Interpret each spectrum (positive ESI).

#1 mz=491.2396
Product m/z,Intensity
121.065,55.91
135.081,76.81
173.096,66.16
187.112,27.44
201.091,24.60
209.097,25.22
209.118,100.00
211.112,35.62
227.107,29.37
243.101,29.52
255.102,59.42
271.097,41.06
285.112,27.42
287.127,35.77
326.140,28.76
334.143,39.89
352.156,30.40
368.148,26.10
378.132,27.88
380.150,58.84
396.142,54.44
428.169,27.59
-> Fragments with one fitting formula: 135.081 C9H11O+, 121.065 C8H9O+. Observed at 373 s.

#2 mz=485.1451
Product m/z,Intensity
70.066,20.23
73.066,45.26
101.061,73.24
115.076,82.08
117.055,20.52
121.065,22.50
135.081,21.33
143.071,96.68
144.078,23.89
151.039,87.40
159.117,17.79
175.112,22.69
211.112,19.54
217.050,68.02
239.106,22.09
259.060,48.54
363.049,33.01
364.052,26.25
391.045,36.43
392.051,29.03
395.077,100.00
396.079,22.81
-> Fragments with one fitting formula: 159.117 C12H15+, 135.081 C9H11O+, 121.065 C8H9O+, 117.055 C5H9O3+, 115.076 C6H11O2+, 101.061 C5H9O2+, 70.066 C4H8N+. Commonly read as 70.066 (proline immonium), though other structures fit. Observed at 376 s.

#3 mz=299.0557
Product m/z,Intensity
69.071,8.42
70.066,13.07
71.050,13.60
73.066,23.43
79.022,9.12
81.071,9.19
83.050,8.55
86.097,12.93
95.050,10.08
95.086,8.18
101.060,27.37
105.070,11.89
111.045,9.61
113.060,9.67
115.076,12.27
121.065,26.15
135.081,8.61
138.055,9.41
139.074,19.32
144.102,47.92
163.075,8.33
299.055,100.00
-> Fragments with one fitting formula: 115.076 C6H11O2+, 113.060 C6H9O2+, 111.045 C6H7O2+, 101.060 C5H9O2+, 95.086 C7H11+, 95.050 C6H7O+, 86.097 C5H12N+, 83.050 C5H7O+, 81.071 C6H9+, 73.066 C4H9O+, 71.050 C4H7O+, 70.066 C4H8N+, 69.071 C5H9+. Commonly read as 86.097 (leucine or isoleucine immonium), 70.066 (proline immonium), though other structures fit. Observed at 377 s.

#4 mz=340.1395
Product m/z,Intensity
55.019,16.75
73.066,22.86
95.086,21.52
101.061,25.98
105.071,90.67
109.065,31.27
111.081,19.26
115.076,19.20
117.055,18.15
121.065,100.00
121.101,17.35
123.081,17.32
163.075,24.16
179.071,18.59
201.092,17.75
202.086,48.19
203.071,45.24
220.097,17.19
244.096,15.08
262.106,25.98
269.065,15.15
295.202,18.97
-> Formula candidates: C16H22NO7+ (92% of fragment height). Assuming C16H22NO7+: assigned ions: 220.097 C12H14NO3+, 203.071 C12H11O3+, 202.086 C12H12NO2+, 201.092 C13H13O2+, 179.071 C10H11O3+, 163.075 C10H11O2+, 123.081 C8H11O+, 121.101 C9H13+, 121.065 C8H9O+, 117.055 C5H9O3+, 115.076 C6H11O2+, 111.081 C7H11O+, 109.065 C7H9O+, 105.071 C8H9+, 101.061 C5H9O2+, 95.086 C7H11+, 73.066 C4H9O+, 55.019 C3H3O+. Observed at 380 s.

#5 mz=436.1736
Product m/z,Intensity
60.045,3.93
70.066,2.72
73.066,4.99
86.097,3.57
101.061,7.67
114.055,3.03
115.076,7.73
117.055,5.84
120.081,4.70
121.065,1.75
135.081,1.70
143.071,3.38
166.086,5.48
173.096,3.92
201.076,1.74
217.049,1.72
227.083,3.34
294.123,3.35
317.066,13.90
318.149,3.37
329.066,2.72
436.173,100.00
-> Tentative composition C23H27NNaO6+. Confidence 0.52. Observed at 381 s.
Peak formulas, by exact mass: m/z 60.045 C2H6NO+; m/z 70.066 C4H8N+; m/z 73.066 C4H9O+; m/z 86.097 C5H12N+; m/z 101.061 C5H9O2+; m/z 114.055 C5H8NO2+; m/z 115.076 C6H11O2+; m/z 117.055 C5H9O3+; m/z 120.081 C8H10N+; m/z 121.065 C8H9O+; m/z 135.081 C9H11O+; m/z 143.071 C7H11O3+; m/z 166.086 C9H12NO2+; m/z 173.096 C12H13O+; m/z 201.076 C9H13O5+; m/z 294.123 C17H19NaO3+•; m/z 436.173 C23H27NNaO6+ (precursor)

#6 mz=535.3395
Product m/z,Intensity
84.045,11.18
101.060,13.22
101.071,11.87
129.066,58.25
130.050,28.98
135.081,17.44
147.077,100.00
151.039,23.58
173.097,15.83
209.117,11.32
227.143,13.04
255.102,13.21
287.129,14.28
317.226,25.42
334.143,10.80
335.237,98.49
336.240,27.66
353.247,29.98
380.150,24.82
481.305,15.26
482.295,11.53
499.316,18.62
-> Fragments with one fitting formula: 147.077 C5H11N2O3+, 135.081 C9H11O+, 130.050 C5H8NO3+, 129.066 C5H9N2O2+, 101.071 C4H9N2O+, 101.060 C5H9O2+, 84.045 C4H6NO+. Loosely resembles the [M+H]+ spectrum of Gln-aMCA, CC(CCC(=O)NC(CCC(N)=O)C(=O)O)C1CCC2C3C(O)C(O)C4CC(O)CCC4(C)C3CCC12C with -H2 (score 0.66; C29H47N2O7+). Observed at 381 s.

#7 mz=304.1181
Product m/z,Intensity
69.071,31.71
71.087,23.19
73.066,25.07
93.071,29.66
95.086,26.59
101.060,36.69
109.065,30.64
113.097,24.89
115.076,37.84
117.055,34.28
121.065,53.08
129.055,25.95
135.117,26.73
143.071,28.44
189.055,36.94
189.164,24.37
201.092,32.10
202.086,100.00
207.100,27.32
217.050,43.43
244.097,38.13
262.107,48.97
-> Tentative composition C16H18NO5+. Confidence 0.50. Observed at 385 s.
Peak formulas, by exact mass: m/z 69.071 C5H9+; m/z 71.087 C5H11+; m/z 73.066 C4H9O+; m/z 93.071 C7H9+; m/z 95.086 C7H11+; m/z 101.060 C5H9O2+; m/z 109.065 C7H9O+ loss of C9H9NO4; m/z 113.097 C7H13O+ loss of C9H5NO4; m/z 115.076 C6H11O2+ loss of C10H7NO3; m/z 117.055 C5H9O3+ loss of C11H9NO2; m/z 121.065 C8H9O+ loss of C8H9NO4; m/z 129.055 C6H9O3+ loss of C10H9NO2; m/z 135.117 C10H15+ loss of C6H3NO5; m/z 143.071 C7H11O3+ loss of C9H7NO2; m/z 189.055 C11H9O3+ loss of C5H9NO2; m/z 201.092 C13H13O2+ loss of C3H5NO3; m/z 202.086 C12H12NO2+ loss of C4H6O3; m/z 217.050 C12H9O4+ loss of C4H9NO; m/z 244.097 C14H14NO3+ loss of C2H4O2

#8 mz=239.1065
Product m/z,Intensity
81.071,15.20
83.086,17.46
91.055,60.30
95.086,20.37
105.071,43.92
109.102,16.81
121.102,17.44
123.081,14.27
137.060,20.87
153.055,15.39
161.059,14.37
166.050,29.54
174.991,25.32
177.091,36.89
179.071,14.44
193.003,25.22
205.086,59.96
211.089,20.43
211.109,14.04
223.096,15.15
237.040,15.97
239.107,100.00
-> Precursor loses C6H6 to 161.059. Fragments with one fitting formula: 123.081 C8H11O+, 121.102 C9H13+, 109.102 C8H13+, 105.071 C8H9+, 95.086 C7H11+, 91.055 C7H7+, 83.086 C6H11+, 81.071 C6H9+. Commonly read as 91.055 (benzyl or tropylium), though other structures fit. Observed at 387 s.

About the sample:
Species: Fusarium fujikuroi
Mass spectrometer: Q Exactive
Run details: medium: low-nitrogen ICI medium (6 mM NH4NO3); material: culture extract; treatment: conditioned medium of R. solanacearum ΔrmyA mutant (no ralsolamycin)
Dataset: Fusarium
Accession: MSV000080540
